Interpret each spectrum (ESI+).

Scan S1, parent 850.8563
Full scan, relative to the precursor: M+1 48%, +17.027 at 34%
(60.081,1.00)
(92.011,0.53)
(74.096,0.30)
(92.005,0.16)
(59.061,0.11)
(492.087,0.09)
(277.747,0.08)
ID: By mass alone: 74.096 C4H12N+, 60.081 C3H10N+, 59.061 C2H7N2+. No confident formula. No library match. RT 1507 s. Collision energy 30.

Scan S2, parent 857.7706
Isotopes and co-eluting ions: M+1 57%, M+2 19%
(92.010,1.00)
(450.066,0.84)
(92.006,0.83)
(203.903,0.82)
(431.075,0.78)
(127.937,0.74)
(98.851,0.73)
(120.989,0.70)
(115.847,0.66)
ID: Ion formula probably C54H106KO4+. This ion alone may not settle the call. Much of the strong signal is not assigned to this ion. RT 1507 s. Collision energy 30.

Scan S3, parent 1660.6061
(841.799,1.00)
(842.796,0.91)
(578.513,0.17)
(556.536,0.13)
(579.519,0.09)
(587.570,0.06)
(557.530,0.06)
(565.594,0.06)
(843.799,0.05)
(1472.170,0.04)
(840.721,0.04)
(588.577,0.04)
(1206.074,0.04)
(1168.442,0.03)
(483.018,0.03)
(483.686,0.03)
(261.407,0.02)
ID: Ion formula probably C108H212NaO8+. This ion alone may not settle the call. Much of the strong signal is not assigned to this ion. RT 1507 s. Collision energy 30.

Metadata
Organism or sample type: Mus musculus
Mass spectrometer: Thermo Q Exactive Orbitrap
Dose: 100 uM
Genotype: Bckdha knockout
Cobalamin: 500 nM
Time: 96 h
Material: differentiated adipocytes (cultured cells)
Strain: 3T3-L1
Treatment: iso-FA 16:0[D7] tracer
Study: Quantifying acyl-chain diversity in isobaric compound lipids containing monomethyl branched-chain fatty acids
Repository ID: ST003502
